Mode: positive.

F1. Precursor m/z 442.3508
442.355 999 <C25H48NO5+ (precursor)>
440.298 29
400.340 41 <C23H46NO4+ (C2H2O lost)>
382.327 88
364.325 150
355.345 56
354.338 172 <C22H44NO2+ (C3H4O3 lost)>
339.348 40
338.341 344 <C22H44NO+>
337.333 31
336.325 188 <C22H42NO+>
320.330 54 <C22H42N+>
221.185 35
203.179 74 <C15H23+>
149.095 40 <C10H13O+>
121.103 73
107.086 27 <C8H11+>
81.070 40 <C6H9+>
Best ion formula, uncertain: C25H48NO5+. A better scan would help confirm this. (p = 0.84). It comes off at 360 s.

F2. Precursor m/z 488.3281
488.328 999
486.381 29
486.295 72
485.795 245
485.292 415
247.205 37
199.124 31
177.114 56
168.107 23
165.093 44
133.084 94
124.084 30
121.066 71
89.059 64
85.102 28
Low-mass fragments fit 89.059 C4H9O2+, 85.102 C6H13+. Often a marker: 89.059 (polyethylene glycol unit); isomers are possible. No confident formula. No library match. It comes off at 378 s.

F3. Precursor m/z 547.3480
545.361 78
529.341 98
372.320 287
371.316 999 <C22H43O4+>
354.307 271
353.306 784 <C22H41O3+>
297.278 79 <C19H37O2+>
280.275 143
279.269 968 <C19H35O+>
261.258 211 <C19H33+>
177.164 66 <C13H21+>
149.134 65
141.017 72 <C6H5O4+>
135.121 112
123.118 104
121.100 122 <C9H13+>
97.100 112 <C7H13+>
81.070 89 <C6H9+>
C28H51O10+; most likely C28H50O10 as [M+H]+. No structure assigned. Class: Fatty Acyls. (p = 0.86). It comes off at 403 s.

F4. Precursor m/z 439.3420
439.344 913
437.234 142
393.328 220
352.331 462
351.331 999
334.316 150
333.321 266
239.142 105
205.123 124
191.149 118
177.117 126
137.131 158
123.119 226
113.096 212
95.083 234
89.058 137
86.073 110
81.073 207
Low-mass fragments fit 113.096 C7H13O+. No confident formula. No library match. It comes off at 409 s.

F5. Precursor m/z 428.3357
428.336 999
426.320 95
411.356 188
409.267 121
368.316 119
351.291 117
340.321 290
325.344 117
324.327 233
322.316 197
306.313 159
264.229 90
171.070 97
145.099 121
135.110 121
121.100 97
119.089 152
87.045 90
Losses from the precursor: C2H4O2 to 368.316. Low-mass fragments fit 87.045 C4H7O2+. No confident formula. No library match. It comes off at 324 s.

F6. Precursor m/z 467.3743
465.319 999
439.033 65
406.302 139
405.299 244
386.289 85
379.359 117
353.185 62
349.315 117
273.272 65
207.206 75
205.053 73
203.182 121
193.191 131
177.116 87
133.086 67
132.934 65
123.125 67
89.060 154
Low-mass fragments fit 89.060 C4H9O2+. Often a marker: 89.060 (polyethylene glycol unit); isomers are possible. No confident formula. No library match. It comes off at 467 s.

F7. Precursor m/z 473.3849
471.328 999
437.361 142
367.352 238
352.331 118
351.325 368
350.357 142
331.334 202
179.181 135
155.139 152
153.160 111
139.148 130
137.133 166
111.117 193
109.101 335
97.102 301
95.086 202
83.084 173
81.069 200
Low-mass fragments fit 139.148 C10H19+, 137.133 C10H17+, 111.117 C8H15+, 109.101 C8H13+, 97.102 C7H13+, 95.086 C7H11+, 81.069 C6H9+. No confident formula. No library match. It comes off at 438 s.

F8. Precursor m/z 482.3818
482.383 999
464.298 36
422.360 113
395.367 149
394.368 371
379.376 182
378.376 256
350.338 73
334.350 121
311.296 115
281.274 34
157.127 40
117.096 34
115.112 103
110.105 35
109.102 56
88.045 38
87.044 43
Losses from the precursor: C2H4O2 to 422.360, C5H8O4 to 350.338. Low-mass fragments fit 115.112 C7H15O+, 87.044 C4H7O2+. No confident formula. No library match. It comes off at 472 s.

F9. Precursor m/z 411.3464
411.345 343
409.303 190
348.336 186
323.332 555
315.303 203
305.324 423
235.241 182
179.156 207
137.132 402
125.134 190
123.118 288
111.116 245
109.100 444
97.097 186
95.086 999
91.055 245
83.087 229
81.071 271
Best ion formula, uncertain: C25H47O4+. It comes off at 457 s.

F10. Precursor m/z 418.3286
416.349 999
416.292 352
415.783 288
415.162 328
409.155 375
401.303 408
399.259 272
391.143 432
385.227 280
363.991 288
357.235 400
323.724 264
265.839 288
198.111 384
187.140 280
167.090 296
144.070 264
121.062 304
Losses from the precursor: NH3 to 401.303. No confident formula. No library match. It comes off at 292 s.

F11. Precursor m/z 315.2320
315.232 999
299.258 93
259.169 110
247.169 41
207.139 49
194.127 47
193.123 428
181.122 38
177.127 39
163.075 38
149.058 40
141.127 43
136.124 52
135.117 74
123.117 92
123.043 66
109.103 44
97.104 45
Best ion formula, uncertain: C21H31O2+. This spectrum alone may not be enough to confirm it. It comes off at 397 s.

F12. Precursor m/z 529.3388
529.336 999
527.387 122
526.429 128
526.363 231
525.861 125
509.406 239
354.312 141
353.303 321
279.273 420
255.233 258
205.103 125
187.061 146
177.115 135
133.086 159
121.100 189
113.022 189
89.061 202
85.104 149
Best ion formula, uncertain: C28H49O9+. This ion alone may not settle the call. It comes off at 404 s.

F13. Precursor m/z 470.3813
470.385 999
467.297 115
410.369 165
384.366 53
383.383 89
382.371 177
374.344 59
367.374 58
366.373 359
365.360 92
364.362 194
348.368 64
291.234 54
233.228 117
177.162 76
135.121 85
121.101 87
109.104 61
Low-mass fragments fit 121.101 C9H13+. No confident formula. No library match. It comes off at 402 s.

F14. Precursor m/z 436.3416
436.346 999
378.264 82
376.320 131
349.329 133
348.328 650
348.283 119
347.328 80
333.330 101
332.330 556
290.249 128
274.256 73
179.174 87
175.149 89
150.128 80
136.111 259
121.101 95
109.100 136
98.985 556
Losses from the precursor: C2H4O2 to 376.320. Low-mass fragments fit 150.128 C10H16N+, 136.111 C9H14N+, 121.101 C9H13+. No confident formula. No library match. It comes off at 457 s.

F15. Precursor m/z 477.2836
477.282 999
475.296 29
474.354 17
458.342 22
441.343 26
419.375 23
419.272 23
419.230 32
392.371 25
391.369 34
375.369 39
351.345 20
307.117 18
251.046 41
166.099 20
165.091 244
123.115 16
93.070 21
Low-mass fragments fit 165.091 C10H13O2+, 93.070 C7H9+. No confident formula. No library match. It comes off at 385 s.

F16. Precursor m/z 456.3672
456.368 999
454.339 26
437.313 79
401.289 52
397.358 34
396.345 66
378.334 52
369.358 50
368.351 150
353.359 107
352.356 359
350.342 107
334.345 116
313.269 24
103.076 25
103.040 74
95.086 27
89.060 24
Losses from the precursor: C2H4O2 to 396.345. Formula candidates: C26H50NO5+, score 0.61. If C26H50NO5+: fragment formulas: 396.345 C24H46NO3+, 378.334 C24H44NO2+, 368.351 C23H46NO2+, 352.356 C23H46NO+, 350.342 C23H44NO+, 334.345 C23H44N+, 103.076 C5H11O2+. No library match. It comes off at 355 s.

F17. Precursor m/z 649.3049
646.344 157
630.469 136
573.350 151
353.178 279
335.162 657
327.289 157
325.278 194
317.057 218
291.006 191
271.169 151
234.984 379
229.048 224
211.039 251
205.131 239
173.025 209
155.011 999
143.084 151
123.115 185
No confident formula. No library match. It comes off at 319 s.

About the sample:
Sample origin: Homo sapiens
MS platform: maXis impact HD
Sample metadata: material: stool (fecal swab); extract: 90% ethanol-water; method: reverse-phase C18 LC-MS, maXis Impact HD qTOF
Project: American Gut Phase 1 - Metabolomics
Keywords: human, stool, fecal, metabolome
Repository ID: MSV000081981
